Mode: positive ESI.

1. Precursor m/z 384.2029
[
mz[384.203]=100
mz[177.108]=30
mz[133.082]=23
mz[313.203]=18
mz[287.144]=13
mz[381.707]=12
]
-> Best ion formula, uncertain: C23H27N3NaO+. This scan alone may not settle the call. It comes off at 216 s.

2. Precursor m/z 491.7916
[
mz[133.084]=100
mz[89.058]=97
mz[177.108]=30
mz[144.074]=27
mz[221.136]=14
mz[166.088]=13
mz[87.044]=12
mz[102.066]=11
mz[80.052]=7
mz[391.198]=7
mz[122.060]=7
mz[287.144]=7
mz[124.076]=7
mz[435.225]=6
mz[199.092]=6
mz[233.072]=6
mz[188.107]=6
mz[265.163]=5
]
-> Low-mass fragments fit 124.076 C7H10NO+, 122.060 C7H8NO+, 89.058 C4H9O2+, 87.044 C4H7O2+. Often a marker: 89.058 (polyethylene glycol unit); isomers are possible. It comes off at 232 s.

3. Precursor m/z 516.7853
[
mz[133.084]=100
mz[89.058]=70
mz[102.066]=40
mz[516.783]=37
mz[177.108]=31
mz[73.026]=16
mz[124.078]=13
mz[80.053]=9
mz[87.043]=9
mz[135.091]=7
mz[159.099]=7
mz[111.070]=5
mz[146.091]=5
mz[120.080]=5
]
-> Low-mass fragments fit 89.058 C4H9O2+, 87.043 C4H7O2+, 73.026 C3H5O2+. Often a marker: 89.058 (polyethylene glycol unit); isomers are possible. It comes off at 236 s.

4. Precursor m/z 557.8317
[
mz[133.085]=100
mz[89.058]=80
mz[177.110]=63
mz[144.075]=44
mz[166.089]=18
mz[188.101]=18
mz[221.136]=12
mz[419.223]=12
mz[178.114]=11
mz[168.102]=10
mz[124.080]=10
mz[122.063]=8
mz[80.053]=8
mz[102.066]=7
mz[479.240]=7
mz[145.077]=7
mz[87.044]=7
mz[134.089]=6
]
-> Low-mass fragments fit 89.058 C4H9O2+, 87.044 C4H7O2+. Often a marker: 89.058 (polyethylene glycol unit); isomers are possible. It comes off at 240 s.

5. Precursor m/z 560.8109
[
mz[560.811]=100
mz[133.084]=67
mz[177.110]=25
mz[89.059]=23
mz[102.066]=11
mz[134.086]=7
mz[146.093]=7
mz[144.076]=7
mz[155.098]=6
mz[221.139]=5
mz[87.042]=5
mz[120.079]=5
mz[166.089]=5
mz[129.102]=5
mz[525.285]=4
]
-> Low-mass fragments fit 129.102 C6H13N2O+, 89.059 C4H9O2+, 87.042 C4H7O2+. Often a marker: 89.059 (polyethylene glycol unit); isomers are possible. It comes off at 241 s.

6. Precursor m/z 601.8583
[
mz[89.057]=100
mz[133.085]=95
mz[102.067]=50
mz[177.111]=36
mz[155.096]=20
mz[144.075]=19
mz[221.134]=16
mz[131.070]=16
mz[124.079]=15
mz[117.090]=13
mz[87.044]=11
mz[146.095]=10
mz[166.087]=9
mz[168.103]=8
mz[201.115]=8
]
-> Low-mass fragments fit 146.095 C10H12N+, 89.057 C4H9O2+, 87.044 C4H7O2+. Often a marker: 89.057 (polyethylene glycol unit); isomers are possible. It comes off at 246 s.

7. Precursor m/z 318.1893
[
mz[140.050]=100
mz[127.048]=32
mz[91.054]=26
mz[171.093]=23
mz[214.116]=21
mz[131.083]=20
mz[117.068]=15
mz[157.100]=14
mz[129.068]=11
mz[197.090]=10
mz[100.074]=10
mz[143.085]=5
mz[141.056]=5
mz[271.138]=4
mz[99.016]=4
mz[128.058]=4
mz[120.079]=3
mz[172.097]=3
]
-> Best ion formula, uncertain: C15H28NO6+. This spectrum alone may not be enough to confirm it. It comes off at 249 s.

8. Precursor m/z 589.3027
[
mz[464.218]=100 [C31H30NO3+]
mz[465.223]=80 [C28H33O6+]
mz[466.230]=35
mz[589.299]=28 [C33H41N4O6+ (precursor)]
mz[421.236]=23
mz[348.204]=15 [C22H26N3O+]
mz[392.193]=14
mz[406.210]=14
mz[405.203]=10 [C26H29O4+]
mz[346.192]=10 [C15H28N3O6+]
mz[467.238]=8
mz[447.216]=7 [C22H31N4O6+]
mz[299.139]=7 [C22H19O+]
mz[462.203]=7 [C31H28NO3+]
mz[333.183]=5 [C23H25O2+]
mz[301.154]=5
mz[349.206]=5
mz[463.209]=5 [C28H31O6+]
]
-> C33H41N4O6+; most likely C33H40N4O6 as [M+H]+. No structure assigned. Likely class: Tetrapyrroles and derivatives. Confidence 0.86. It comes off at 273 s.
Chance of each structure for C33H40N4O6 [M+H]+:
  0.13 CC=C1C(=CC2=NC(=Cc3[nH]c(CC4NC(=O)C(CC)=C4C)c(C)c3CCC(=O)O)C(CCC(=O)O)=C2C)NC(=O)C1C (in silico)
  0.87 none of these

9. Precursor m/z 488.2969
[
mz[488.296]=100 [C26H43NNaO6+ (precursor)]
mz[413.265]=9 [C26H37O4+]
mz[470.287]=9
mz[471.289]=3
mz[412.282]=3 [C26H38NO3+]
mz[486.252]=2
mz[337.250]=2 [C24H33O+]
mz[414.267]=2
mz[227.142]=1 [C16H19O+]
mz[319.241]=1 [C24H31+]
mz[338.251]=1
mz[430.292]=1 [C26H40NO4+]
mz[209.131]=1 [C16H17+]
mz[199.145]=1
mz[452.270]=1
mz[227.178]=1 [C17H23+]
mz[158.079]=1 [C7H12NO3+]
mz[431.273]=1
]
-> Likely glycocholic acid, CC(CCC(=O)NCC(=O)O)C1CCC2C3C(O)CC4CC(O)CCC4(C)C3CC(O)C12C or a close isomer (C26H43NO6, [M+Na]+). Likely class: Steroids and steroid derivatives. Confidence 0.77. It comes off at 285 s.
Chance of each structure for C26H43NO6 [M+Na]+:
  0.37 glycocholic acid, CC(CCC(=O)NCC(=O)O)C1CCC2C3C(O)CC4CC(O)CCC4(C)C3CC(O)C12C
  0.11 CC(CCC(=O)NCC(=O)O)C1CCC2C3CC(O)C4CC(O)CCC4(C)C3CC(O)C12C
  0.05 CC(CCC(=O)NCC(=O)O)C1CCC2C3(O)CCC4CC(O)CCC4(C)C3CC(O)C12C
  0.47 none of these

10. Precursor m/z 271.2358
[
mz[271.236]=100 [C15H31N2O2+ (precursor)]
mz[90.052]=19
mz[182.188]=16 [C12H24N+]
mz[95.085]=8 [C7H11+]
mz[214.922]=5
mz[253.223]=5 [C15H29N2O+]
mz[186.221]=5 [C12H28N+]
]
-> Best ion formula, uncertain: C15H31N2O2+. Confidence 0.76. It comes off at 296 s.
Chance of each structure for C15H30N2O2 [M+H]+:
  0.24 2-[dodecanimidoyl(methyl)amino]acetic acid, CCCCCCCCCCCC(=N)N(C)CC(=O)O
  0.76 none of these

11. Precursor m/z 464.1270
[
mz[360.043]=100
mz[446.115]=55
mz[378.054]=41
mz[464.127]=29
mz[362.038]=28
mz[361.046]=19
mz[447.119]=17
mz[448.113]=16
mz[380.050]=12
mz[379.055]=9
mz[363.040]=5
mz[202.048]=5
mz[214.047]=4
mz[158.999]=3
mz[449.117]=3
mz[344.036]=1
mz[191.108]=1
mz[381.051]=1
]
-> Ion formula C23H24ClFNO6+; adduct and structure open. It comes off at 322 s.

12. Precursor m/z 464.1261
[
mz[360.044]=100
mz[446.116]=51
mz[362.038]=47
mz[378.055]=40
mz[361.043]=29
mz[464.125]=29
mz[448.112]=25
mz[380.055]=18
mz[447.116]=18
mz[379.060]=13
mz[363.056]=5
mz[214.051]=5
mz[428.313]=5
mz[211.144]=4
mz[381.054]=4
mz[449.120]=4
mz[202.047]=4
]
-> Ion formula C23H24ClFNO6+; adduct and structure open. It comes off at 324 s.

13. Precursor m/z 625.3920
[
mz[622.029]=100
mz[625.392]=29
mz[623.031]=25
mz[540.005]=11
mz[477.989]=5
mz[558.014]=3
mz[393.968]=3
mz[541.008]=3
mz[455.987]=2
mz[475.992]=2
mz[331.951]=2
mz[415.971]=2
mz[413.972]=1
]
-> Best ion formula, uncertain: C34H57O10+. This spectrum alone may not be enough to confirm it. Some main peaks are unassigned, so the spectrum may be mixed. It comes off at 367 s.

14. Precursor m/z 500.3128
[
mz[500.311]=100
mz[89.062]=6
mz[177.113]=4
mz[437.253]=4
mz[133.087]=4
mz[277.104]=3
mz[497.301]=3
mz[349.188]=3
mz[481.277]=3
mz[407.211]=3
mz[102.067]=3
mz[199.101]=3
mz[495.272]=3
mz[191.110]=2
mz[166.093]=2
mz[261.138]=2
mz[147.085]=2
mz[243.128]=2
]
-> Not annotated. It comes off at 370 s.

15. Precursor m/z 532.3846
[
mz[233.186]=100 [C16H25O+]
mz[133.085]=87
mz[277.213]=84 [C18H29O2+]
mz[165.088]=82 [C10H13O2+]
mz[403.227]=42 [C20H35O8+]
mz[89.057]=40
mz[121.063]=37 [C8H9O+]
mz[278.216]=29
mz[147.080]=28
mz[234.195]=26
mz[177.108]=25
mz[515.355]=25 [C28H51O8+]
mz[149.095]=17 [C10H13O+]
mz[209.112]=13
mz[122.067]=12
mz[321.244]=11
mz[150.096]=11
mz[111.039]=10
]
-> Likely CC(C)(C)CC(C)(C)c1ccc(OCCOCCOCCOCCOCCOCCOCCO)cc1 (C28H50O8, [M+NH4]+). Confidence 0.75. It comes off at 405 s.
Chance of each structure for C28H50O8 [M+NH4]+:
  0.75 CC(C)(C)CC(C)(C)c1ccc(OCCOCCOCCOCCOCCOCCOCCO)cc1
  0.25 none of these

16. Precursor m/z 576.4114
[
mz[301.139]=100 [C18H21O4+]
mz[277.216]=69
mz[133.083]=49 [C6H13O3+]
mz[233.188]=37 [C16H25O+]
mz[177.111]=27 [C8H17O4+]
mz[121.062]=26
mz[147.079]=21 [C10H11O+]
mz[165.091]=21
mz[559.385]=20
mz[89.059]=17 [C4H9O2+]
mz[302.146]=17
mz[278.219]=16
mz[447.255]=16 [C22H39O9+]
mz[209.114]=11 [C12H17O3+]
mz[149.091]=11
mz[560.383]=10
mz[234.190]=8
mz[321.241]=8
]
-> [M+NH4]+ of C30H54O9; best candidate, uncertain: Anapoe-X-114, CC(C)(C)CC(C)(C)c1ccc(OCCOCCOCCOCCOCCOCCOCCOCCO)cc1. Likely class: Benzene and substituted derivatives. Confidence 0.69. It comes off at 405 s.
Chance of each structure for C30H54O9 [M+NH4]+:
  0.69 Anapoe-X-114, CC(C)(C)CC(C)(C)c1ccc(OCCOCCOCCOCCOCCOCCOCCOCCO)cc1
  0.04 CCCCCCCCc1ccc(OCCOCCOCCOCCOCCOCCOCCOCCO)cc1
  0.27 none of these

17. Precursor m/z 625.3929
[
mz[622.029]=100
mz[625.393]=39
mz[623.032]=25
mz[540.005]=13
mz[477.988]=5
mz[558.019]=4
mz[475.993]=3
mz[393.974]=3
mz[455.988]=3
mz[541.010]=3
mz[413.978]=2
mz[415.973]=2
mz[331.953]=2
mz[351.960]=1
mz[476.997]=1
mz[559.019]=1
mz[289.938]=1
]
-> Ion formula C32H58NaO10+; adduct and structure open. This ion alone may not settle the call. Some main peaks are unassigned, so the spectrum may be mixed. It comes off at 406 s.

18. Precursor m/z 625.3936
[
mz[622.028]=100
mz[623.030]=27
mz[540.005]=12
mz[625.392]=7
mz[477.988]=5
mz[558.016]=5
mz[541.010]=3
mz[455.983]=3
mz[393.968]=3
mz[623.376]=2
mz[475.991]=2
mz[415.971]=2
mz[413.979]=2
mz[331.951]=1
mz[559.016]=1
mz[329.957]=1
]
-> Ion formula C32H58NaO10+; adduct and structure open. This ion alone may not settle the call. Some main peaks are unassigned, so the spectrum may be mixed. It comes off at 428 s.

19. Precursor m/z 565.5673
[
mz[282.277]=100 [C18H36NO+]
mz[310.311]=92
mz[299.305]=28
mz[311.313]=23
mz[327.336]=22 [C20H43N2O+]
mz[309.324]=22 [C20H41N2+]
mz[281.294]=21 [C18H37N2+]
mz[283.280]=16
mz[565.567]=15
mz[328.338]=12
mz[284.811]=10
mz[300.303]=9
mz[184.887]=9
mz[344.769]=7
mz[242.848]=6
mz[80.946]=5
]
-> Best ion formula, uncertain: C36H73N2O2+. This spectrum alone may not be enough to confirm it. Confidence 0.66. It comes off at 564 s.
Chance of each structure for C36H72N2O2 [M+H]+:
  0.10 N-[2-(hexadecanoylamino)ethyl]octadecanamide, CCCCCCCCCCCCCCCCCC(=O)NCCNC(=O)CCCCCCCCCCCCCCC
  0.04 CCCCCCCCCCCCCCCC(=O)NCCN(CC)C(=O)CCCCCCCCCCCCCCC (in silico)
  0.86 none of these

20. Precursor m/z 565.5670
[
mz[282.277]=100 [C18H36NO+]
mz[310.308]=95 [C20H40NO+]
mz[327.335]=22 [C20H43N2O+]
mz[281.294]=22 [C18H37N2+]
mz[299.306]=21
mz[311.313]=19
mz[283.282]=17
mz[309.326]=17
mz[565.565]=9 [C36H73N2O2+ (precursor)]
mz[300.308]=7
mz[328.341]=6
mz[184.887]=4
mz[284.809]=4
mz[285.826]=2
mz[242.844]=2
mz[344.766]=2
mz[90.973]=2
]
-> Likely N-[2-(hexadecanoylamino)ethyl]octadecanamide, CCCCCCCCCCCCCCCCCC(=O)NCCNC(=O)CCCCCCCCCCCCCCC or a close isomer (C36H72N2O2, [M+H]+). Likely class: Fatty Acyls. Confidence 0.73. It comes off at 565 s.
Chance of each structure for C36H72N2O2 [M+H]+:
  0.73 N-[2-(hexadecanoylamino)ethyl]octadecanamide, CCCCCCCCCCCCCCCCCC(=O)NCCNC(=O)CCCCCCCCCCCCCCC
  0.27 none of these

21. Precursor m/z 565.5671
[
mz[282.278]=100 [C18H36NO+]
mz[310.309]=90 [C20H40NO+]
mz[299.305]=23
mz[327.336]=22 [C20H43N2O+]
mz[283.281]=22
mz[311.313]=21
mz[309.324]=17 [C20H41N2+]
mz[281.293]=15 [C18H37N2+]
mz[328.335]=9
mz[565.566]=9 [C36H73N2O2+ (precursor)]
mz[300.307]=7
mz[184.889]=3
mz[284.283]=2
mz[242.849]=1
mz[284.817]=1
]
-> Likely N-[2-(hexadecanoylamino)ethyl]octadecanamide, CCCCCCCCCCCCCCCCCC(=O)NCCNC(=O)CCCCCCCCCCCCCCC or a close isomer (C36H72N2O2, [M+H]+). Likely class: Fatty Acyls. Confidence 0.73. It comes off at 567 s.
Chance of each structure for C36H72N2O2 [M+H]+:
  0.73 N-[2-(hexadecanoylamino)ethyl]octadecanamide, CCCCCCCCCCCCCCCCCC(=O)NCCNC(=O)CCCCCCCCCCCCCCC
  0.27 none of these

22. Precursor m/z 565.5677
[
mz[310.310]=100 [C20H40NO+]
mz[282.278]=92 [C18H36NO+]
mz[327.335]=24 [C20H43N2O+]
mz[311.313]=21
mz[299.305]=20 [C18H39N2O+]
mz[283.281]=20
mz[281.294]=20 [C18H37N2+]
mz[309.326]=17 [C20H41N2+]
mz[565.566]=8 [C36H73N2O2+ (precursor)]
mz[300.307]=6
mz[328.339]=6
mz[312.317]=3
mz[284.285]=2
mz[547.560]=1
mz[184.889]=1
]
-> Likely N-[2-(hexadecanoylamino)ethyl]octadecanamide, CCCCCCCCCCCCCCCCCC(=O)NCCNC(=O)CCCCCCCCCCCCCCC or a close isomer (C36H72N2O2, [M+H]+). Likely class: Fatty Acyls. Confidence 0.73. It comes off at 570 s.
Chance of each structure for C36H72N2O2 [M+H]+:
  0.73 N-[2-(hexadecanoylamino)ethyl]octadecanamide, CCCCCCCCCCCCCCCCCC(=O)NCCNC(=O)CCCCCCCCCCCCCCC
  0.27 none of these

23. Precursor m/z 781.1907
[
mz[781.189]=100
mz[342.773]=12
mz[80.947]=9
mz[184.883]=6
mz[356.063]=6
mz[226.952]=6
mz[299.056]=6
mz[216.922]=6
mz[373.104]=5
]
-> Likely siloxane background ion. This scan alone may not settle the call. Confidence 0.92. It comes off at 585 s.

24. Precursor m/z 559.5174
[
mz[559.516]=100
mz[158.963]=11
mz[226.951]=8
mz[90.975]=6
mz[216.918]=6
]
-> Likely inorganic or metal-containing ion. Confidence 0.80. It comes off at 641 s.

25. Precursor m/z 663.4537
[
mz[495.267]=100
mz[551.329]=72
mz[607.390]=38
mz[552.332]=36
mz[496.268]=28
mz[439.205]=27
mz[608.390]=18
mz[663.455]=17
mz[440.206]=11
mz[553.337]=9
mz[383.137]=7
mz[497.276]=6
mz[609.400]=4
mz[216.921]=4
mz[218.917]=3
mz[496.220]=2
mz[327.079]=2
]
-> Likely Tris(2,4-di-tert-butylphenyl)phosphate, CC(C)(C)c1ccc(OP(=O)(Oc2ccc(C(C)(C)C)cc2C(C)(C)C)Oc2ccc(C(C)(C)C)cc2C(C)(C)C)c(C(C)(C)C)c1 (C42H63O4P, [M+H]+). It comes off at 653 s.

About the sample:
Species: Homo sapiens
Acquired on: maXis
Preparation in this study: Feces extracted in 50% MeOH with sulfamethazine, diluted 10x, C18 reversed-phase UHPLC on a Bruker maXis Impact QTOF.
Run details: extract: 50% methanol; method: C18 RP-UHPLC, Bruker maXis Impact; material: feces; treatment: no buffer; clinical group: HIV infection with opioid and methamphetamine addiction
Dataset: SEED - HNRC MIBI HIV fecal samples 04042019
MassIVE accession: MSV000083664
